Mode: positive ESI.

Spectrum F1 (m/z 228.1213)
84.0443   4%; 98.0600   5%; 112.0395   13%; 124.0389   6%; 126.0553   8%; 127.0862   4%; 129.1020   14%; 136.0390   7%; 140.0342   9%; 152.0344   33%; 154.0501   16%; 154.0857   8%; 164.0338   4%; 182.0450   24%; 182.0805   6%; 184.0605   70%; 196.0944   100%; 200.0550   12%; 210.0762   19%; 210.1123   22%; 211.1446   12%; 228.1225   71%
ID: Neutral losses: CH4O to 196.0944. By mass alone: 154.0501 C7H8NO3+, 140.0342 C6H6NO3+, 112.0395 C5H6NO2+. Formula: undetermined. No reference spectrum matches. Elutes at 1.5 min.

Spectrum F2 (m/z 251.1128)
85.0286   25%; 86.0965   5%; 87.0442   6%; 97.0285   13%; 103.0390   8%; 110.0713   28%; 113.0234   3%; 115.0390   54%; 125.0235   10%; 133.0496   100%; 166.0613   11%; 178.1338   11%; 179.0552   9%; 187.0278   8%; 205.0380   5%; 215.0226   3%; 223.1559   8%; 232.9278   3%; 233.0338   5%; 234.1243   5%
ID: Likely formula C10H18O7 ([M+H]+, ion C10H19O7+). Estimated probability 0.85. Elutes at 1.4 min.
Assigned peaks: 179.0552 C6H11O6+ | 133.0496 C5H9O4+ | 125.0235 C6H5O3+ | 115.0390 C5H7O3+ | 103.0390 C4H7O3+ | 97.0285 C5H5O2+ | 87.0442 C4H7O2+ | 85.0286 C4H5O2+

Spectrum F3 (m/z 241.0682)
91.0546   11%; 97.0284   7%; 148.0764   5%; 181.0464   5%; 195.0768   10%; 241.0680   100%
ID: Likely formula C9H14O6 ([M+Na]+, ion C9H14NaO6+). Estimated probability 0.83. Elutes at 2.4 min.
Possible structures for C9H14O6 [M+Na]+ (probability): triacetin, CC(=O)OCC(COC(C)=O)OC(C)=O, p=37% | CC(C)OC1OC(C(=O)O)=CC(O)C1O, p=12% | Altenin, CCOC(=O)C1CC(=O)C(O)(C(C)O)O1, p=3% | something else, p=48%
Assigned peaks: 241.0680 C9H14NaO6+ (precursor) | 181.0464 C7H10NaO4+ | 97.0284 C5H5O2+ | 91.0546 C7H7+

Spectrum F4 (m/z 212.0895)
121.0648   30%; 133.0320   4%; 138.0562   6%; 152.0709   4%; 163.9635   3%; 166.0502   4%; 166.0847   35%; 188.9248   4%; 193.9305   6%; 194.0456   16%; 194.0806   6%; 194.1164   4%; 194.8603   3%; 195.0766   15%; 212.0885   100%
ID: Likely formula C8H15NO4 ([M+Na]+, ion C8H15NNaO4+). Estimated probability 0.71. Elutes at 1.9 min.
Assigned peaks: 212.0885 C8H15NNaO4+ (precursor) | 166.0847 C7H13NNaO2+ | 152.0709 C8H10NO2+ | 121.0648 C8H9O+

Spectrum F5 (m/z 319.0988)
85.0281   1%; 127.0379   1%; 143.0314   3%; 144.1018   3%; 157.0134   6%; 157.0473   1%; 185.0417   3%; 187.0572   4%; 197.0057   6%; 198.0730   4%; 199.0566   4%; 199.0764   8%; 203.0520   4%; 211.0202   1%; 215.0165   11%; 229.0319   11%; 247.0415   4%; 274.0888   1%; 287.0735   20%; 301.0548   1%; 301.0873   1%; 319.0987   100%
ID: Likely formula C11H20O9 ([M+Na]+, ion C11H20NaO9+). Estimated probability 0.80. Elutes at 1.5 min.
Assigned peaks: 319.0987 C11H20NaO9+ (precursor) | 287.0735 C10H16NaO8+ | 247.0415 C7H12NaO8+ | 229.0319 C7H10NaO7+ | 215.0165 C6H8NaO7+ | 203.0520 C6H12NaO6+ | 187.0572 C6H12NaO5+ | 185.0417 C6H10NaO5+ | 157.0473 C5H10NaO4+ | 157.0134 C6H5O5+ | 143.0314 C4H8NaO4+ | 85.0281 C4H5O2+

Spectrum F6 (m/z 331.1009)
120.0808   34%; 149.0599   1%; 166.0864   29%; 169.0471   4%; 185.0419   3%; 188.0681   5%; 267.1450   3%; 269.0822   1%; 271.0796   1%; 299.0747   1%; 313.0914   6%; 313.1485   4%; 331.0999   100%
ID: Neutral losses: H2O to 313.0914, C6H10O5 to 169.0471. By mass alone: 120.0808 C8H10N+. Formula: undetermined. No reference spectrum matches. Elutes at 1.6 min.

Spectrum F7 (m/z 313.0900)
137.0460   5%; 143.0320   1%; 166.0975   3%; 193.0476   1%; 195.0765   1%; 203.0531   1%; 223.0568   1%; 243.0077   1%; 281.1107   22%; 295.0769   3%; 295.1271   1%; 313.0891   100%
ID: Best ion formula, uncertain: C12H18NaO8+. A better scan would help confirm this. Elutes at 1.5 min.

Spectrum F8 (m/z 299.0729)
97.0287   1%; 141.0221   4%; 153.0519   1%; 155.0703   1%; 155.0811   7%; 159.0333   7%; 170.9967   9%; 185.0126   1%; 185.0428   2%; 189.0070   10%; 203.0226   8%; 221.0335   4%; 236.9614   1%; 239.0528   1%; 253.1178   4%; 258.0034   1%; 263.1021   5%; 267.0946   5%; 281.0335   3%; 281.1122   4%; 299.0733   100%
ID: Neutral losses: C2H4O2 to 239.0528. By mass alone: 97.0287 C5H5O2+. Formula: undetermined. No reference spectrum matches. Elutes at 1.2 min.

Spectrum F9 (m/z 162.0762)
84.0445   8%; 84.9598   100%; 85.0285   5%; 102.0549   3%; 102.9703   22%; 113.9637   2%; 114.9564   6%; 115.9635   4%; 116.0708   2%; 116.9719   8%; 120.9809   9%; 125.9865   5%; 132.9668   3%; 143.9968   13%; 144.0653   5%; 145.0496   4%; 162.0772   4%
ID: Best ion formula, uncertain: C6H12NO4+. Much of the strong signal is not assigned to this ion. Elutes at 2.1 min.

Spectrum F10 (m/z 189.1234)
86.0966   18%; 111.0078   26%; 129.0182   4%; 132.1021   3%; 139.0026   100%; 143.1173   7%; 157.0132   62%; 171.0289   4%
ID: Likely formula C8H16N2O3 ([M+H]+, ion C8H17N2O3+). Much of the strong signal is not assigned to this ion. Elutes at 1.7 min.

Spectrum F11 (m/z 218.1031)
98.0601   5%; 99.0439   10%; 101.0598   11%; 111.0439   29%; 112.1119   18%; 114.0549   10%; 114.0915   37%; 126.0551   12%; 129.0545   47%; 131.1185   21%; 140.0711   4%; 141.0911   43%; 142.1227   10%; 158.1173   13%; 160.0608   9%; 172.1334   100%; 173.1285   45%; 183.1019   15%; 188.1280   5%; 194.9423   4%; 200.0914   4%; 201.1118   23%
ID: Best ion formula, uncertain: C9H16NO5+. Estimated probability 0.57. Elutes at 2.4 min.
Assigned peaks: 200.0914 C9H14NO4+ | 160.0608 C6H10NO4+ | 141.0911 C8H13O2+ | 140.0711 C7H10NO2+ | 129.0545 C6H9O3+ | 126.0551 C6H8NO2+ | 114.0915 C6H12NO+ | 114.0549 C5H8NO2+ | 112.1119 C7H14N+ | 111.0439 C6H7O2+ | 101.0598 C5H9O2+ | 99.0439 C5H7O2+ | 98.0601 C5H8NO+

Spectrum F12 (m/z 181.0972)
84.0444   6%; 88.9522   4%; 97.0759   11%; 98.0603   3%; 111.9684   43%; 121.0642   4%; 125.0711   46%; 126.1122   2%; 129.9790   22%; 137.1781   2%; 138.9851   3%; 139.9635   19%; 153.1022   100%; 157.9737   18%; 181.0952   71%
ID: Neutral losses: CO to 153.1022. By mass alone: 125.0711 C6H9N2O+, 97.0759 C5H9N2+, 84.0444 C4H6NO+. Formula: undetermined. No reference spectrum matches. Elutes at 1.8 min.

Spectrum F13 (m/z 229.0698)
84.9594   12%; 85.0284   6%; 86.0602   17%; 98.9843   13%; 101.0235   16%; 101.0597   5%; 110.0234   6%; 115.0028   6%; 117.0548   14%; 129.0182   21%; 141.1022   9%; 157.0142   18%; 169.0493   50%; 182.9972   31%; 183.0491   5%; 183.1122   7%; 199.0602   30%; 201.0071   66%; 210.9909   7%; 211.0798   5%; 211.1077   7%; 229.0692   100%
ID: Neutral losses: CH2O to 199.0602, C2H4O2 to 169.0493. By mass alone: 117.0548 C5H9O3+, 115.0028 C4H3O4+, 110.0234 C5H4NO2+, 101.0235 C4H5O3+, 86.0602 C4H8NO+, 85.0284 C4H5O2+. Formula: undetermined. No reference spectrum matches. Elutes at 1.7 min.

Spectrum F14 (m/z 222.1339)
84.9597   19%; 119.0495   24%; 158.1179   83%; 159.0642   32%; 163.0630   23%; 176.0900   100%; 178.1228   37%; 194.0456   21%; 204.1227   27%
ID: Neutral losses: H2O to 204.1227, CH2O2 + H2O to 158.1179. By mass alone: 158.1179 C8H16NO2+. Formula: undetermined. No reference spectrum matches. Elutes at 2.1 min.

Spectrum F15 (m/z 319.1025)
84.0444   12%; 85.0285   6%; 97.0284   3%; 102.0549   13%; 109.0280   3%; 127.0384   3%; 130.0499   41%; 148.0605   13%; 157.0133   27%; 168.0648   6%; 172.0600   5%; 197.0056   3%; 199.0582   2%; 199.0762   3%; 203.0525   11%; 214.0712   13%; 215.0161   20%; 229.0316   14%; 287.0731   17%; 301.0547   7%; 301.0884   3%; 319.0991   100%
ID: By mass alone: 130.0499 C5H8NO3+, 102.0549 C4H8NO2+, 85.0285 C4H5O2+, 84.0444 C4H6NO+. Formula: undetermined. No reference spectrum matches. Elutes at 1.2 min.

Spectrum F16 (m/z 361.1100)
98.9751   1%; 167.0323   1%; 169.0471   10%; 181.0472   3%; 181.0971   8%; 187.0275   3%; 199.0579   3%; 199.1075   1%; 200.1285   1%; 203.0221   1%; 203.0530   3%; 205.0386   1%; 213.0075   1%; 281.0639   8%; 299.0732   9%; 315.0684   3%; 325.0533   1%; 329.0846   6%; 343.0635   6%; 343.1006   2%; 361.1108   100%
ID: Likely formula C13H22O10 ([M+Na]+, ion C13H22NaO10+). A better scan would help confirm this. Estimated probability 0.73. Elutes at 1.3 min.
Assigned peaks: 361.1108 C13H22NaO10+ (precursor) | 343.1006 C13H20NaO9+ | 329.0846 C12H18NaO9+ | 315.0684 C11H16NaO9+ | 299.0732 C11H16NaO8+ | 203.0530 C6H12NaO6+ | 199.0579 C7H12NaO5+ | 181.0472 C7H10NaO4+ | 169.0471 C6H10NaO4+ | 167.0323 C6H8NaO4+

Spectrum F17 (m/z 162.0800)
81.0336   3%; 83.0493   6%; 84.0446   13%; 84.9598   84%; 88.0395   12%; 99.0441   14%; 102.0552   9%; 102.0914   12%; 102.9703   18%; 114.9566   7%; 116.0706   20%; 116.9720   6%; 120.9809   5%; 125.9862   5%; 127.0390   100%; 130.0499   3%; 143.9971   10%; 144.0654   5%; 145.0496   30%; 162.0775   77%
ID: Formula: undetermined. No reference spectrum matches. Elutes at 1.5 min.

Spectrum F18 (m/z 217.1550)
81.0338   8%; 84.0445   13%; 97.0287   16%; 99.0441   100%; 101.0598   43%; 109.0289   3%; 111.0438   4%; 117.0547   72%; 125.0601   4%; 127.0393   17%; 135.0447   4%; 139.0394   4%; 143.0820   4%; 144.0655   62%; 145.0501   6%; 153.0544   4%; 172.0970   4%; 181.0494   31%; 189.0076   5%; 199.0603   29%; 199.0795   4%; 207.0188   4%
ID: Best ion formula, uncertain: C10H21N2O3+. Estimated probability 0.81. Elutes at 2.3 min.
Assigned peaks: 172.0970 C8H14NO3+ | 144.0655 C6H10NO3+ | 117.0547 C5H9O3+ | 111.0438 C6H7O2+ | 101.0598 C5H9O2+ | 99.0441 C5H7O2+ | 97.0287 C5H5O2+ | 84.0445 C4H6NO+ | 81.0338 C5H5O+

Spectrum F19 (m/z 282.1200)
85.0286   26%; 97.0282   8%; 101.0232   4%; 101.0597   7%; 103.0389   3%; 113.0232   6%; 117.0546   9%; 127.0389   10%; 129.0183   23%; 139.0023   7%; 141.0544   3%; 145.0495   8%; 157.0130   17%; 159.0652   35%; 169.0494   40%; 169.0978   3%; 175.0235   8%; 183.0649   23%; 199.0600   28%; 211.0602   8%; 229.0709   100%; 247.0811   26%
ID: By mass alone: 117.0546 C5H9O3+, 85.0286 C4H5O2+. Formula: undetermined. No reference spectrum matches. Elutes at 1.1 min.

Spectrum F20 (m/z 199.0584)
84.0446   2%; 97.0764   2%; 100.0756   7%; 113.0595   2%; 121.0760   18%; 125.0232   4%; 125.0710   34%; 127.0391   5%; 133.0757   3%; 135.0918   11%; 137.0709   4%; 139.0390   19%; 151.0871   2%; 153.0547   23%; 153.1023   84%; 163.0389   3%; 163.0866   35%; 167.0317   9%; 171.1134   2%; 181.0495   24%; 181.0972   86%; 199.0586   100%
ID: Best ion formula, uncertain: C7H12NaO5+. This spectrum alone may not be enough to confirm it. Elutes at 2.0 min.

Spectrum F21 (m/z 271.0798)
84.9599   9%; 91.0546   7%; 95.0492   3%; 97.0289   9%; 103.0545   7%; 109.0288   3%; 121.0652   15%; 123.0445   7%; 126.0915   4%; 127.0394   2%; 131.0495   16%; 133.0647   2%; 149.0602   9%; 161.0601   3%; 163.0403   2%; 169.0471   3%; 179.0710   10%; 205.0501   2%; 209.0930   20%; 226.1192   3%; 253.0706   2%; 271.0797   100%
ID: By mass alone: 127.0394 C6H7O3+, 123.0445 C7H7O2+, 121.0652 C8H9O+, 109.0288 C6H5O2+, 103.0545 C8H7+, 97.0289 C5H5O2+, 95.0492 C6H7O+, 91.0546 C7H7+. Formula: undetermined. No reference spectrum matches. Elutes at 2.2 min.

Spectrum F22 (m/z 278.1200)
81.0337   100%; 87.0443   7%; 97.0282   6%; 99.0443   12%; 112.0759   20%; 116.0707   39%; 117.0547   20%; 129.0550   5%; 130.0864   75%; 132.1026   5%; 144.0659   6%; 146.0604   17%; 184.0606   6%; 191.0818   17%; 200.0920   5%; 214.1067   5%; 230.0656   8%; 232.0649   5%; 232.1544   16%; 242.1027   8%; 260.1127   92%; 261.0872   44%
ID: By mass alone: 132.1026 C6H14NO2+, 116.0707 C5H10NO2+, 112.0759 C6H10NO+, 99.0443 C5H7O2+, 87.0443 C4H7O2+, 81.0337 C5H5O+. Formula: undetermined. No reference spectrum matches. Elutes at 2.4 min.

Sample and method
Source: Serratia plymuthica
Mass spectrometer: Q-Exactive
Preparation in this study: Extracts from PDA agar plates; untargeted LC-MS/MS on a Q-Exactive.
Medium: PDA agar
Treatment: monoculture
Study: Fusarium - Serratia Interaction
